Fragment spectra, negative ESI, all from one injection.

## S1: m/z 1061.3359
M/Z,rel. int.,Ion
75.0088,7,C2H3O3-
85.0296,16,C4H5O2-
95.0138,4,C5H3O2-
99.0088,7,C4H3O3-
103.0038,5,C3H3O4-
113.0246,25,C5H5O3-
175.0248,5,C6H7O6-
193.0353,12,C6H9O7-
269.0455,20,C15H9O5-
351.0567,100,C12H15O12-
352.0600,5,
621.1095,24,C27H25O17-
ID: Tentative composition C46H61O28-. (p = 0.82). Energy setting: 27.5.

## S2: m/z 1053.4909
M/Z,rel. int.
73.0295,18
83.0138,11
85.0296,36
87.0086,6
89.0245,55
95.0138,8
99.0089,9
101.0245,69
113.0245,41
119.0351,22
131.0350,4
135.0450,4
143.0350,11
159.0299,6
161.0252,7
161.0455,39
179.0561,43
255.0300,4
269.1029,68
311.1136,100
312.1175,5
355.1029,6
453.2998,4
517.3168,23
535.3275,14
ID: By mass alone: 119.0351 C4H7O4-, 113.0245 C5H5O3-, 101.0245 C4H5O3-, 99.0089 C4H3O3-, 95.0138 C5H3O2-, 89.0245 C3H5O3-, 87.0086 C3H3O3-, 85.0296 C4H5O2-, 83.0138 C4H3O2-, 73.0295 C3H5O2-. Formula: undetermined. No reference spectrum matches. Energy setting: 27.5.

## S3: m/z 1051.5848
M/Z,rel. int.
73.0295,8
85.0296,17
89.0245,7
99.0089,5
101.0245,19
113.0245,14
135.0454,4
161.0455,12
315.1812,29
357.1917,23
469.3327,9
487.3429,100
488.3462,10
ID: By mass alone: 113.0245 C5H5O3-, 101.0245 C4H5O3-, 89.0245 C3H5O3-, 85.0296 C4H5O2-, 73.0295 C3H5O2-. Formula: undetermined. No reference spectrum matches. Energy setting: 27.5.

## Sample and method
Study organism: Perilla frutescens
Instrument: Q Exactive
Study: Reference metabolome of Perilla frutescens, several tissues, redundant spectra removed
